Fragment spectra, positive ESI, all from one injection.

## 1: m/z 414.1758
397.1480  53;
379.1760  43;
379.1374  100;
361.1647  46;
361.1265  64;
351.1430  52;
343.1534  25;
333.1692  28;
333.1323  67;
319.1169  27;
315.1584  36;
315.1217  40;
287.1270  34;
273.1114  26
Likely formula C19H24O9 ([M+NH4]+, ion C19H28NO9+). Retention time: 299 s.

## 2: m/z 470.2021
453.1776  41;
435.1611  100;
417.1945  37;
417.1540  75 <C22H25O8+ (2 H2O + NH3 lost)>;
407.1724  37;
399.1822  33;
399.1424  32;
389.1595  71 <C21H25O7+ (CH7NO3 lost)>;
375.1440  34 <C20H23O7+ (C2H9NO3 lost)>;
371.1867  35;
371.1485  57 <C21H23O6+ (CH9NO4 lost)>;
357.1331  32 <C20H21O6+>;
343.1544  36 <C20H23O5+>;
329.1386  31 <C19H21O5+>
Likely formula C22H28O10 ([M+NH4]+, ion C22H32NO10+). Confidence 0.94. Retention time: 335 s.

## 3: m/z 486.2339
451.2030  62;
451.1488  100;
433.1991  81;
433.1470  87;
423.1646  52 <C21H27O9+ (C2H9NO lost)>;
415.1797  66;
405.1936  48;
405.1502  87;
391.1334  52;
387.1815  67 <C22H27O6+ (CH9NO4 lost)>;
387.1430  64 <C21H23O7+ (C2H13NO3 lost)>;
373.1280  54 <C20H21O7+>;
359.1492  57 <C20H23O6+>;
109.0649  52 <C7H9O+>
Composition C23H36NO10+; not identified further. Confidence 0.99. Retention time: 328 s.

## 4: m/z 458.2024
441.1819  29;
423.1674  100;
405.1545  87 <C21H25O8+ (2 H2O + NH3 lost)>;
395.1707  32 <C20H27O8+ (CH5NO2 lost)>;
387.1824  30;
387.1435  45 <C21H23O7+ (H9NO3 lost)>;
377.1599  77 <C20H25O7+ (CH7NO3 lost)>;
363.1445  42 <C19H23O7+ (C2H9NO3 lost)>;
359.1491  68 <C20H23O6+ (CH9NO4 lost)>;
345.1337  44 <C19H21O6+>;
341.1389  34 <C20H21O5+>;
331.1547  34 <C19H23O5+>;
313.1438  36 <C19H21O4+>;
299.1280  35 <C18H19O4+>
Likely formula C21H28O10 ([M+NH4]+, ion C21H32NO10+). Confidence 0.95. Retention time: 316 s.

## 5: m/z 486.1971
469.1679  35;
451.1547  100;
433.1914  43;
433.1410  83;
423.1659  38 <C21H27O9+ (CH5NO2 lost)>;
415.1831  39 <C19H29NO9+•>;
415.1282  37;
405.1536  70 <C21H25O8+ (CH7NO3 lost)>;
391.1370  36;
387.1822  41;
387.1435  62 <C21H23O7+ (CH9NO4 lost)>;
359.1493  38 <C20H23O6+>;
345.1338  37 <C19H21O6+>;
341.1382  36 <C20H21O5+>
Composition C22H32NO11+; not identified further. Confidence 1.00. Retention time: 304 s.

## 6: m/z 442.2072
425.1438  42;
407.1717  85 <C21H27O8+ (H2O + NH3 lost)>;
407.1329  100;
389.1601  83 <C21H25O7+ (2 H2O + NH3 lost)>;
389.1219  55;
379.1388  47 <C19H23O8+ (C2H9NO lost)>;
371.1494  42 <C21H23O6+ (H9NO3 lost)>;
361.1657  63 <C20H25O6+ (CH7NO3 lost)>;
361.1277  67 <C19H21O7+ (C2H11NO2 lost)>;
343.1545  65 <C20H23O5+ (CH9NO4 lost)>;
343.1173  40 <C19H19O6+ (C2H13NO3 lost)>;
329.1389  34 <C19H21O5+>;
315.1595  34 <C19H23O4+>;
315.1228  35 <C18H19O5+>
Likely formula C21H28O9 ([M+NH4]+, ion C21H32NO9+). Confidence 0.92. Retention time: 300 s.

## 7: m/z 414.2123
397.1493  52;
379.1768  44;
379.1386  100;
361.1654  53 <C20H25O6+ (2 H2O + NH3 lost)>;
361.1276  62;
351.1440  57 <C18H23O7+ (C2H9NO lost)>;
343.1543  31 <C20H23O5+ (H9NO3 lost)>;
333.1704  31 <C19H25O5+ (CH7NO3 lost)>;
333.1331  70 <C18H21O6+ (C2H11NO2 lost)>;
319.1177  31 <C17H19O6+ (C3H13NO2 lost)>;
315.1593  39 <C19H23O4+ (CH9NO4 lost)>;
315.1225  46 <C18H19O5+ (C2H13NO3 lost)>;
287.1278  35 <C17H19O4+>;
273.1123  27
Likely formula C20H28O8 ([M+NH4]+, ion C20H32NO8+). Confidence 0.98. Retention time: 301 s.

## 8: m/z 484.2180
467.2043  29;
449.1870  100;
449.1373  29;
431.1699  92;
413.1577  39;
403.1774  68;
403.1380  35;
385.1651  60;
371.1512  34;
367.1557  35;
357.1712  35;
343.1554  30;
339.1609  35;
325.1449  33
Likely formula C23H30O10 ([M+NH4]+, ion C23H34NO10+). Retention time: 320 s.

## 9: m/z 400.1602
383.1707  43;
383.1332  32 <C18H23O9+ (NH3 lost)>;
383.0604  31;
365.1603  100;
365.1223  58 <C18H21O8+ (H2O + NH3 lost)>;
347.1493  83;
337.1653  40;
337.1280  39 <C17H21O7+ (CH5NO2 lost)>;
329.1384  38;
319.1543  65;
319.1178  36 <C17H19O6+ (CH7NO3 lost)>;
305.1388  29 <C17H21O5+ (CH5NO4 lost)>;
301.1437  54;
259.1332  29 <C16H19O3+>
Likely formula C18H22O9 ([M+NH4]+, ion C18H26NO9+). Confidence 0.90. Retention time: 312 s.

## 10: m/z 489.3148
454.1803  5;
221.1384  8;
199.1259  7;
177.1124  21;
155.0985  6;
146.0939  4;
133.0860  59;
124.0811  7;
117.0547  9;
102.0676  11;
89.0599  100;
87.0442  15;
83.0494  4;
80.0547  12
By mass alone: 133.0860 C6H13O3+, 117.0547 C5H9O3+, 89.0599 C4H9O2+, 87.0442 C4H7O2+. Commonly read as 133.0860 (polyethylene glycol unit), 89.0599 (polyethylene glycol unit), though other structures fit. No formula scored well. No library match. Retention time: 332 s.

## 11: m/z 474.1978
439.1587  85;
421.1911  41;
421.1432  100;
411.1673  38;
403.1837  49 <C18H29NO9+•>;
403.1309  47;
393.1550  80 <C20H25O8+ (CH7NO3 lost)>;
379.1386  55 <C19H23O8+ (C2H9NO3 lost)>;
375.1440  74 <C20H23O7+ (CH9NO4 lost)>;
361.1285  45 <C19H21O7+>;
347.1493  38 <C19H23O6+>;
333.1339  39 <C18H21O6+>;
123.0805  38 <C8H11O+>;
95.0491  39 <C6H7O+>
Composition C21H32NO11+; not identified further. Confidence 0.99. Retention time: 305 s.

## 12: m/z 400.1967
383.1717  41 <C19H27O8+ (NH3 lost)>;
383.1339  29;
383.0618  87;
365.1614  100;
365.1230  51;
347.1501  78 <C19H23O6+ (2 H2O + NH3 lost)>;
337.1661  32;
337.1292  35 <C17H21O7+ (C2H9NO lost)>;
329.1395  33 <C19H21O5+ (H9NO3 lost)>;
319.1553  65 <C18H23O5+ (CH7NO3 lost)>;
319.1185  37 <C17H19O6+ (C2H11NO2 lost)>;
305.1395  31 <C17H21O5+ (C2H9NO3 lost)>;
301.1446  48 <C18H21O4+ (CH9NO4 lost)>;
273.1495  33 <C17H21O3+>
Likely formula C19H26O8 ([M+NH4]+, ion C19H30NO8+). Confidence 0.98. Retention time: 315 s.

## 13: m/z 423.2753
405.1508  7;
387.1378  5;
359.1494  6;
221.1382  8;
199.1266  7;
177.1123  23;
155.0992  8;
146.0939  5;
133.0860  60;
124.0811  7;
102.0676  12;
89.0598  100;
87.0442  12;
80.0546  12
By mass alone: 133.0860 C6H13O3+, 89.0598 C4H9O2+, 87.0442 C4H7O2+. Commonly read as 133.0860 (polyethylene glycol unit), 89.0598 (polyethylene glycol unit), though other structures fit. Candidate ion formulas, none certain: C24H39O6+ (score 0.09, explains 59%). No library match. Retention time: 315 s.

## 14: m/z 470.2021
453.1801  41;
435.1673  100;
417.1530  89;
407.1765  37;
399.1397  41;
389.1600  71 <C21H25O7+ (CH7NO3 lost)>;
375.1449  34 <C20H23O7+ (C2H9NO3 lost)>;
371.1494  64 <C21H23O6+ (CH9NO4 lost)>;
357.1336  28 <C20H21O6+>;
353.1380  32 <C21H21O5+>;
343.1545  40 <C20H23O5+>;
329.1391  29 <C19H21O5+>;
325.1435  27 <C20H21O4+>;
311.1280  27 <C19H19O4+>
Likely formula C22H28O10 ([M+NH4]+, ion C22H32NO10+). Confidence 0.96. Retention time: 303 s.

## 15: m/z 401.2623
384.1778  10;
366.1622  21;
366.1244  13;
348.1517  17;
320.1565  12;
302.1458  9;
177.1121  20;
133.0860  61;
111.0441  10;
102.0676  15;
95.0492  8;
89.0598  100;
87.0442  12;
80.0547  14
By mass alone: 133.0860 C6H13O3+, 111.0441 C6H7O2+, 95.0492 C6H7O+, 89.0598 C4H9O2+, 87.0442 C4H7O2+. Commonly read as 133.0860 (polyethylene glycol unit), 89.0598 (polyethylene glycol unit), though other structures fit. No formula scored well. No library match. Retention time: 309 s.

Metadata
Source given for the study: environmental samples
MS platform: Q Exactive
Study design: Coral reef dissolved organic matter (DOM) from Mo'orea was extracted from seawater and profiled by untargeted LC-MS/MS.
Method: Q Exactive LC-MS/MS, PPL extract
Material: seawater DOM (PPL extract)
Setting: coral reef, Mo'orea
Dataset: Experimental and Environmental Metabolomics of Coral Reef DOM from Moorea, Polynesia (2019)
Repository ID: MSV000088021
